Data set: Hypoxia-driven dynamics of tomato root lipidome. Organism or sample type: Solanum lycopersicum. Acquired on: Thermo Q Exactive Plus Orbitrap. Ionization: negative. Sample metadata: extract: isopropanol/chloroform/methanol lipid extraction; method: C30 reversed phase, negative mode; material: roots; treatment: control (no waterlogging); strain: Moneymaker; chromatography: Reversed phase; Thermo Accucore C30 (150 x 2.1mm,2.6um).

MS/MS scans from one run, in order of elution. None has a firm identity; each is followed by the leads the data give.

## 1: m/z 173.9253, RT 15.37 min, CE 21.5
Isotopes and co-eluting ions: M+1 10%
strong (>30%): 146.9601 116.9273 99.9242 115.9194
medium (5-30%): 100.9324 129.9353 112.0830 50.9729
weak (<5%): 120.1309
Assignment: Likely inorganic or metal-containing ion. (p = 0.80)

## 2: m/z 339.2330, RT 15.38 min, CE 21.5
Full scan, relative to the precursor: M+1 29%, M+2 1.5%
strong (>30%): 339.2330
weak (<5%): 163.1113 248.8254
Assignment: Composition C23H31O2-; not identified further.

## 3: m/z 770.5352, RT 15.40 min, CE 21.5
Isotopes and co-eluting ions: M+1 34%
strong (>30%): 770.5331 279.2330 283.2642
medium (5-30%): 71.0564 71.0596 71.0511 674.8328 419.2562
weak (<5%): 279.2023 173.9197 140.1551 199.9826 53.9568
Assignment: C42H77NO9P-; most likely C42H78NO9P as [M-H]-. No structure assigned. A better scan would help confirm this. (p = 0.75).
Fragment ions: 71.0511 = C4H7O-; 279.2330 = C18H31O2-; 283.2642 = C18H35O2-; 419.2562 = C21H40O6P-; 770.5331 = precursor
Ranked candidates for C42H78NO9P [M-H]-: CCCCCCC=CC=CCCCCCCCC(=O)OC(COC(=O)CCCCCCCCCCCC)COP(=O)(O)OCCNC(=O)CCCCC: 0.05; CCCCCCC=CC=CCCCCCCCC(=O)OCC(COP(=O)(O)OCCNC(=O)CCCCCCCCCCCCCCC)OC(=O)CC: 0.03; CCCCCC=CCC=CCCCCCCCC(=O)OCC(COP(=O)(O)OCCNC(=O)CCCCC)OC(=O)CCCCCCCCCCCC: 0.03; not listed: 0.89

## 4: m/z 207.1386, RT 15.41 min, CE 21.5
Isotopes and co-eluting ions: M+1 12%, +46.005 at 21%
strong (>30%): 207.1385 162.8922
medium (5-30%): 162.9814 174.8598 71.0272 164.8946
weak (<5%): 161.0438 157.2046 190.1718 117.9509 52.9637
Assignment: Likely inorganic or metal-containing ion. (p = 0.80)

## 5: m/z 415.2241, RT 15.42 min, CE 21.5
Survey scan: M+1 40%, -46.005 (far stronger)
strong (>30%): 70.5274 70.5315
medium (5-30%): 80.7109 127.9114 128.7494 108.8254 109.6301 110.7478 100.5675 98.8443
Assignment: Ion formula probably C23H31N2O5-. Another ion of the same compound would help confirm this. Some main peaks are unassigned, so the spectrum may be mixed.

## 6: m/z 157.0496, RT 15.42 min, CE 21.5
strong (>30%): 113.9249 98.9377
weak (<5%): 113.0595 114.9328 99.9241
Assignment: Likely inorganic or metal-containing ion. (p = 0.80) The spectrum may be mixed.

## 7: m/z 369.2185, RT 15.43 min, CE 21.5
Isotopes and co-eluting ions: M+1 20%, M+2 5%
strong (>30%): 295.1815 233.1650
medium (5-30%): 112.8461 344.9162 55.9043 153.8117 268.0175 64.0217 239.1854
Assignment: Ion formula probably C22H29N2O3-. A better scan would help confirm this. (p = 0.79).
Fragment ions: 233.1650 = C14H21N2O-; 295.1815 = C19H23N2O-

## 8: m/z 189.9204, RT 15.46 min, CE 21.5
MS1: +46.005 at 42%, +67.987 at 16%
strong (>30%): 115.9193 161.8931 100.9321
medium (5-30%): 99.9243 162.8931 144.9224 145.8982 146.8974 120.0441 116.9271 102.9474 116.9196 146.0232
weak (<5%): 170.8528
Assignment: Likely inorganic or metal-containing ion. (p = 0.80)
